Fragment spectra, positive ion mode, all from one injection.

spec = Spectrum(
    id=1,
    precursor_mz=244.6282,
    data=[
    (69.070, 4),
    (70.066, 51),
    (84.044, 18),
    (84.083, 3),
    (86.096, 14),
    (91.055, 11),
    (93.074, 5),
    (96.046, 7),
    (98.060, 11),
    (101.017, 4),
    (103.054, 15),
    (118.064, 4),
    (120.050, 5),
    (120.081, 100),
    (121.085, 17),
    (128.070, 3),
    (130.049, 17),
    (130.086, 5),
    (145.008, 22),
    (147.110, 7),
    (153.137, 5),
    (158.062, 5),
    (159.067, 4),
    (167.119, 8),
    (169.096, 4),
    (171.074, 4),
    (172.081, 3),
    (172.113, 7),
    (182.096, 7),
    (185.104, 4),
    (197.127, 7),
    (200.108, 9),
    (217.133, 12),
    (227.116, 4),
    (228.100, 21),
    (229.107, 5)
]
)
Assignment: Unassigned. Retention 131 s.

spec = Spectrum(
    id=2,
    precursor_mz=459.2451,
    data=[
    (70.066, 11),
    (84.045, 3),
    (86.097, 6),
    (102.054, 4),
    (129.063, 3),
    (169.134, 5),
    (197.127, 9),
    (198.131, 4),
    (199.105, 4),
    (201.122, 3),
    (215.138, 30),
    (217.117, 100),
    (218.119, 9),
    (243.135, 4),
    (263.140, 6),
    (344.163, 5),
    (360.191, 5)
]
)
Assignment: Ion C20H35N4O8+, likely [M+H]+ of C20H34N4O8; structure open. This scan alone may not settle the call. Estimated probability 0.79. Retention 128 s.
Peaks: 70.066 C4H8N+ | 86.097 C5H12N+ | 102.054 C4H8NO2+ | 169.134 C9H17N2O+ | 197.127 C10H17N2O2+ | 215.138 C10H19N2O3+ | 217.117 C9H17N2O4+ | 360.191 C19H26N3O4+ loss of CH9NO4
Ranked candidates for C20H34N4O8 [M+H]+: CCC(C)C(NC(=O)C(N)CCC(=O)O)C(=O)N1CCCC1C(=O)NC(C(=O)O)C(C)O (in silico) 6% | CC(C)CC(NC(=O)C(N)CCC(=O)O)C(=O)N1CCCC1C(=O)NC(C(=O)O)C(C)O (in silico) 4% | something else 90%

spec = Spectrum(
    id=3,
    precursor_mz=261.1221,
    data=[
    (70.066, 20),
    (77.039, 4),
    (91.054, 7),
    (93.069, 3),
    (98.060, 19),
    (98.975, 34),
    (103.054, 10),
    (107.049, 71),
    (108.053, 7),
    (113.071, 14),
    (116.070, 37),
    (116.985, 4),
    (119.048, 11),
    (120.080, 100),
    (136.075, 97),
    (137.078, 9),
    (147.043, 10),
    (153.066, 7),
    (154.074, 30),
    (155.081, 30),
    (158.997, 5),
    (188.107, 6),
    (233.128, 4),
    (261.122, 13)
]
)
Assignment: [M+H]+ of C14H16N2O3; probably cyclo(tyrosyl-prolyl), O=C1NC(Cc2ccc(O)cc2)C(=O)N2CCCC12 or a near isomer. Estimated probability 0.88. Retention 135 s.
Peaks: 91.054 C7H7+ | 98.060 C5H8NO+ | 103.054 C8H7+ | 107.049 C7H7O+ | 113.071 C5H9N2O+ | 116.070 C5H10NO2+ | 119.048 C8H7O+ | 120.080 C8H10N+ | 136.075 C8H10NO+ | 147.043 C9H7O2+ | 153.066 C7H9N2O2+ | 154.074 C7H10N2O2+• | 155.081 C7H11N2O2+ | 233.128 C13H17N2O2+ loss of CO | 261.122 precursor
Ranked candidates for C14H16N2O3 [M+H]+: cyclo(tyrosyl-prolyl), O=C1NC(Cc2ccc(O)cc2)C(=O)N2CCCC12 88% | O=C1NC2CCCN(C2=O)C1Cc1ccc(O)cc1 5% | something else 7%

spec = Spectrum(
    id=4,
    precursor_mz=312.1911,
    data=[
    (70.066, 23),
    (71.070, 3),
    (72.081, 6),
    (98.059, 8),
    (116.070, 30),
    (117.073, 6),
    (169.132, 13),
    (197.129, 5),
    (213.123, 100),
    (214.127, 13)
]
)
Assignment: Tentatively Val-pro-pro, CC(C)C(N)C(=O)N1CCCC1C(=O)N1CCCC1C(=O)O or a related isomer (C15H25N3O4, [M+H]+). This scan alone may not settle the call. Estimated probability 0.69. Retention 94 s.
Peaks: 72.081 C4H10N+ | 98.059 C5H8NO+ | 116.070 C5H10NO2+ | 213.123 C10H17N2O3+ loss of C5H9NO
Ranked candidates for C15H25N3O4 [M+H]+: Val-pro-pro, CC(C)C(N)C(=O)N1CCCC1C(=O)N1CCCC1C(=O)O 46% | Pro-Val-Pro, CC(C)C(NC(=O)C1CCCN1)C(=O)N1CCCC1C(=O)O 5% | something else 49%

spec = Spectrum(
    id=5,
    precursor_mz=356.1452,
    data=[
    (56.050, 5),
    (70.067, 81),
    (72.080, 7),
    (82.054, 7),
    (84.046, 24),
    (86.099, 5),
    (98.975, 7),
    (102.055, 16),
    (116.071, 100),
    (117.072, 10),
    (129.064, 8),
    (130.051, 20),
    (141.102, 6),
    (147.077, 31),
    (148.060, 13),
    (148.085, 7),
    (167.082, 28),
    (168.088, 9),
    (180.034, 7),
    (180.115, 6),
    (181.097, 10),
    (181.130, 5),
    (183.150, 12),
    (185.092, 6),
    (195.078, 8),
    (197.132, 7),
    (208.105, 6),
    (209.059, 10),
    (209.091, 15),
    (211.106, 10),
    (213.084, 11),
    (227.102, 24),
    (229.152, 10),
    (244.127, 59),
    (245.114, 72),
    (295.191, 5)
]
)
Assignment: Ion C15H22N3O7+, likely [M+H]+ of C15H21N3O7; structure open. Retention 109 s.

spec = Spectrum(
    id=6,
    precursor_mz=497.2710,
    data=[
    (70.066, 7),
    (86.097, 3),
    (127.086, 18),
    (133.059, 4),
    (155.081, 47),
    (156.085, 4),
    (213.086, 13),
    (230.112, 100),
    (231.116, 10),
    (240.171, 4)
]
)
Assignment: Tentatively CCC(C)C(NC(=O)C1CCCN1C(=O)CN)C(=O)N1CCCC1C(=O)NC(CC(N)=O)C(=O)O or a related isomer (C22H36N6O7, [M+H]+). Estimated probability 0.52. Retention 135 s.
Peaks: 127.086 C6H11N2O+ | 155.081 C7H11N2O2+ | 213.086 C9H13N2O4+ | 230.112 C9H16N3O4+
Ranked candidates for C22H36N6O7 [M+H]+: CCC(C)C(NC(=O)C1CCCN1C(=O)CN)C(=O)N1CCCC1C(=O)NC(CC(N)=O)C(=O)O 30% | CC(C)CC(NC(=O)C1CCCN1C(=O)CN)C(=O)N1CCCC1C(=O)NC(CC(N)=O)C(=O)O (in silico) 10% | something else 60%

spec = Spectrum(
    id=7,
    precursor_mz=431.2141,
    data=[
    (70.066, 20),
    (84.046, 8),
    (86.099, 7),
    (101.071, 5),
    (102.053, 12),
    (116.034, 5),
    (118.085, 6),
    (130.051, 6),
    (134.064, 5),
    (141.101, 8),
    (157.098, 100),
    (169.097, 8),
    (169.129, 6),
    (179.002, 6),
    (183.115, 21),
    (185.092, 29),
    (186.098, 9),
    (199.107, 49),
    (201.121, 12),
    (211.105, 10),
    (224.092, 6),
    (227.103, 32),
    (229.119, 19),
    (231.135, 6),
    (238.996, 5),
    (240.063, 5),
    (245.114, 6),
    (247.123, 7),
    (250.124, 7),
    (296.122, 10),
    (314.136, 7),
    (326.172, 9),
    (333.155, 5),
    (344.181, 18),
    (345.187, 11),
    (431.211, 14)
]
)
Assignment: Ion C18H31N4O8+, likely [M+H]+ of C18H30N4O8; structure open. Retention 109 s.

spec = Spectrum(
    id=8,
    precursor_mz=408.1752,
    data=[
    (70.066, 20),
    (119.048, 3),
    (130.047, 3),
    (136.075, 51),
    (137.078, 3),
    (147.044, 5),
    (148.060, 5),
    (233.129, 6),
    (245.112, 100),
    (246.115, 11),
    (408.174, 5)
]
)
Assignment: [M+H]+ of C19H25N3O7; probably Tyr-Pro-Glu, NC(Cc1ccc(O)cc1)C(=O)N1CCCC1C(=O)NC(CCC(=O)O)C(=O)O or a near isomer. Class: Polypeptides. Estimated probability 0.75. Retention 106 s.
Peaks: 70.066 C4H8N+ | 136.075 C8H10NO+ | 147.044 C9H7O2+ | 148.060 C5H10NO4+ | 233.129 C13H17N2O2+ | 245.112 C10H17N2O5+ | 408.174 precursor
Ranked candidates for C19H25N3O7 [M+H]+: Tyr-Pro-Glu, NC(Cc1ccc(O)cc1)C(=O)N1CCCC1C(=O)NC(CCC(=O)O)C(=O)O 75% | something else 25%

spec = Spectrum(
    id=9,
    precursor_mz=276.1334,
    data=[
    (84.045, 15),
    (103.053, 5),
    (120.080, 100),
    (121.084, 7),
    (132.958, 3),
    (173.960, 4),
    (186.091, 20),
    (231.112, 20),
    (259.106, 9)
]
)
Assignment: Tentatively Cyclo(S-Phe-S-Gln), NC(=O)CCC1NC(=O)C(Cc2ccccc2)NC1=O or a related isomer (C14H17N3O3, [M+H]+). Estimated probability 0.65. Retention 127 s.
Peaks: 84.045 C4H6NO+ | 103.053 C8H7+ | 120.080 C8H10N+ | 186.091 C12H12NO+ loss of C2H6N2O2 | 231.112 C13H15N2O2+ loss of CH3NO | 259.106 C14H15N2O3+ loss of NH3
Ranked candidates for C14H17N3O3 [M+H]+: Cyclo(S-Phe-S-Gln), NC(=O)CCC1NC(=O)C(Cc2ccccc2)NC1=O 65% | something else 35%

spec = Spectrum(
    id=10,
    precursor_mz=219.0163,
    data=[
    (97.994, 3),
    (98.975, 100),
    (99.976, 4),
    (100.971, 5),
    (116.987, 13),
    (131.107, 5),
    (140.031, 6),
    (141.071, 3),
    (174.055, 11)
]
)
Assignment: Reads as inorganic or metal-containing ion. Estimated probability 0.80. Retention 104 s.

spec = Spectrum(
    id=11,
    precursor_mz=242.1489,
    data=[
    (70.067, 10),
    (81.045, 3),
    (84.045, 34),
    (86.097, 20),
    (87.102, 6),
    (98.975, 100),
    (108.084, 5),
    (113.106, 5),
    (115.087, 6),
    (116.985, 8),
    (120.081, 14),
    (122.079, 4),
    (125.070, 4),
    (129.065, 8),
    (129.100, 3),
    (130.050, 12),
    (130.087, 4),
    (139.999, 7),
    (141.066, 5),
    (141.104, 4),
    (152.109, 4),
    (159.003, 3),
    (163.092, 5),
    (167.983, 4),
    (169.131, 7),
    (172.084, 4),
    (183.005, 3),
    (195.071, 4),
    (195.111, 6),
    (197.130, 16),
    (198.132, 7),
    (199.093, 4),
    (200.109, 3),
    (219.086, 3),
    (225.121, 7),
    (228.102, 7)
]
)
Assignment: Fragments with one fitting formula: 130.050 C5H8NO3+, 129.065 C5H9N2O2+, 115.087 C5H11N2O+, 86.097 C5H12N+, 84.045 C4H6NO+. Commonly read as 86.097 (leucine or isoleucine immonium), 84.045 (glutamate or glutamine fragment), though other structures fit. Retention 124 s.

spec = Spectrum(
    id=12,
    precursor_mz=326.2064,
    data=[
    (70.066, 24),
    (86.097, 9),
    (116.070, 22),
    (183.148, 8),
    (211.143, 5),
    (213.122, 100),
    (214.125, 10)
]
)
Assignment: Tentatively Ile-Pro-Pro, CCC(C)C(N)C(=O)N1CCCC1C(=O)N1CCCC1C(=O)O or a related isomer (C16H27N3O4, [M+H]+). Estimated probability 0.52. Retention 128 s.
Peaks: 116.070 C5H10NO2+ | 183.148 C10H19N2O+ | 211.143 C11H19N2O2+ | 213.122 C10H17N2O3+
Ranked candidates for C16H27N3O4 [M+H]+: Ile-Pro-Pro, CCC(C)C(N)C(=O)N1CCCC1C(=O)N1CCCC1C(=O)O 34% | Leu-Pro-Pro, CC(C)CC(N)C(=O)N1CCCC1C(=O)N1CCCC1C(=O)O 30% | something else 36%

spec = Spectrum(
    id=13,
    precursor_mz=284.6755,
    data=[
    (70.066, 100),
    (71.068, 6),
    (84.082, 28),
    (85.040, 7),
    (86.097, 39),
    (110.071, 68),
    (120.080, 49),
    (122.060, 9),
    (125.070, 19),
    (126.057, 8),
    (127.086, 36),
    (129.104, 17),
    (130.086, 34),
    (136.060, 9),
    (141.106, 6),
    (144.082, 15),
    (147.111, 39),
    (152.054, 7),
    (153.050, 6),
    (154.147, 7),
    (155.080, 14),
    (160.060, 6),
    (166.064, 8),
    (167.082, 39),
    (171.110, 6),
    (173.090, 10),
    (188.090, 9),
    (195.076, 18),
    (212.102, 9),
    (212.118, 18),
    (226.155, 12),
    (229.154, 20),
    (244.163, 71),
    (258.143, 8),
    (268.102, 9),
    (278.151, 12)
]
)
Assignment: Fragments with one fitting formula: 70.066 C4H8N+. Commonly read as 70.066 (proline immonium), though other structures fit. Retention 114 s.

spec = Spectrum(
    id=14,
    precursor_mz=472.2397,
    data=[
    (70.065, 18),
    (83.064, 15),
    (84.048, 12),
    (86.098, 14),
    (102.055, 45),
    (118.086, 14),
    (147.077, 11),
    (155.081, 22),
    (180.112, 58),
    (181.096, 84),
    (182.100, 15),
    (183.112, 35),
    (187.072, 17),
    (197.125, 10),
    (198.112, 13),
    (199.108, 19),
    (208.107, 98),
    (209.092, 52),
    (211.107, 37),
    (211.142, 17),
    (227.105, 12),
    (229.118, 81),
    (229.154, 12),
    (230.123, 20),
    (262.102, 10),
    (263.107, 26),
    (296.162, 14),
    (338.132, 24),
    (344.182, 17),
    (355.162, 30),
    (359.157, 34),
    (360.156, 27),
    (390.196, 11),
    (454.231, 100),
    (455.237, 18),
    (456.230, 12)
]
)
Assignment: Ion C20H34N5O8+, likely [M+H]+ of C20H33N5O8; structure open. Estimated probability 0.75. Retention 118 s.
Peaks: 70.065 C4H8N+ | 102.055 C4H8NO2+ | 118.086 C5H12NO2+ | 155.081 C7H11N2O2+ | 180.112 C9H14N3O+ | 181.096 C9H13N2O2+ | 183.112 C9H15N2O2+ | 198.112 C10H16NO3+ | 199.108 C9H15N2O3+ | 208.107 C10H14N3O2+ | 209.092 C10H13N2O3+ | 211.107 C10H15N2O3+ | 211.142 C9H17N5O+• | 229.118 C10H17N2O4+ | 229.154 C11H21N2O3+ | 262.102 C9H16N3O6+ | 338.132 C15H20N3O6+ | 390.196 C15H28N5O7+ loss of C5H6O
Ranked candidates for C20H33N5O8 [M+H]+: CC(C)C(NC(=O)C(CCC(=O)O)NC(=O)C1CCCN1C(=O)C(N)CCC(N)=O)C(=O)O (in silico) 15% | something else 85%

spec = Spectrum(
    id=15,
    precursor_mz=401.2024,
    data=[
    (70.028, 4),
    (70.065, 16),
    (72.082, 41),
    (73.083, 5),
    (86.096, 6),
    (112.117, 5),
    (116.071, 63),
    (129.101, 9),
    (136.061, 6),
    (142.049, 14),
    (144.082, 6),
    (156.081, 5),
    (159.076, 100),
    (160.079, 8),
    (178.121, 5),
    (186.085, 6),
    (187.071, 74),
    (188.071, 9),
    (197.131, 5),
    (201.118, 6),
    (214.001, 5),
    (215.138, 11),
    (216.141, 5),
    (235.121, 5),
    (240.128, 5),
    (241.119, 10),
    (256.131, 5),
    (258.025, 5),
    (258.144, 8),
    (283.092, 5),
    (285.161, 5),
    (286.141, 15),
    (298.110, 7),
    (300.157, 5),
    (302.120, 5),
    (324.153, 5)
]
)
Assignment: Ion C17H29N4O7+, likely [M+H]+ of C17H28N4O7; structure open. Estimated probability 0.79. Retention 122 s.
Peaks: 70.028 C3H4NO+ | 70.065 C4H8N+ | 86.096 C5H12N+ | 116.071 C5H10NO2+ | 129.101 C6H13N2O+ | 142.049 C6H8NO3+ | 156.081 C11H10N+ | 159.076 C6H11N2O3+ | 187.071 C7H11N2O4+ | 197.131 C15H17+ | 215.138 C10H19N2O3+ | 235.121 C16H15N2+ | 241.119 C14H15N3O+• | 258.144 C11H20N3O4+ | 283.092 C12H15N2O6+ | 324.153 C15H22N3O5+ loss of C2H7NO2

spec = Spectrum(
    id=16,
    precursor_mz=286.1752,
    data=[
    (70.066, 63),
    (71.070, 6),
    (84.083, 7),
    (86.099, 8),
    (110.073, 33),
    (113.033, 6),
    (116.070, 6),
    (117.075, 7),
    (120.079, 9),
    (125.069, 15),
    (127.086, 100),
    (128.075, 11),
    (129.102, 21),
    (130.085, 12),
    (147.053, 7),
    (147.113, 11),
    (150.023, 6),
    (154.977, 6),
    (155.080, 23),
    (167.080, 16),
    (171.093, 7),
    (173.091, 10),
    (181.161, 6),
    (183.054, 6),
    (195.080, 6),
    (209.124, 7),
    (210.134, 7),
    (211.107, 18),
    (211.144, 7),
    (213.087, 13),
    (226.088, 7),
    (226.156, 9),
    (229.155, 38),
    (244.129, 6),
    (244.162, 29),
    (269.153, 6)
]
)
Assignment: Best ion formula, uncertain: C13H24N3O4+. Estimated probability 0.62. Retention 107 s.
Peaks: 113.033 C4H5N2O2+ | 116.070 C5H10NO2+ | 120.079 C8H10N+ | 125.069 C6H9N2O+ | 127.086 C6H11N2O+ | 129.102 C6H13N2O+ | 130.085 C6H12NO2+ | 147.113 C6H15N2O2+ | 173.091 C7H13N2O3+ | 211.107 C10H15N2O3+ loss of C3H9NO | 211.144 C11H19N2O2+ loss of C2H5NO2 | 244.129 C10H18N3O4+ loss of C3H6
Ranked candidates for C13H23N3O4 [M+H]+: Gly-Pro-Leu, CC(C)CC(NC(=O)C1CCCN1C(=O)CN)C(=O)O 21% | Gly-Pro-Ile, CCC(C)C(NC(=O)C1CCCN1C(=O)CN)C(=O)O 17% | Leu-Pro-Gly, CC(C)CC(N)C(=O)N1CCCC1C(=O)NCC(=O)O 7% | something else 55%

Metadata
Organism: Pseudomonas aeruginosa
Mass spectrometer: impact
Preparation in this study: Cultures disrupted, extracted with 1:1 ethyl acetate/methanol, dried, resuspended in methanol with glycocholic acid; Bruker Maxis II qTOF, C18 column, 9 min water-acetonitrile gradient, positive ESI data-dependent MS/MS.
Sample: strain: PAO1; time: 72 h; setting: static 24-well plate, 37 C; medium: LB
Data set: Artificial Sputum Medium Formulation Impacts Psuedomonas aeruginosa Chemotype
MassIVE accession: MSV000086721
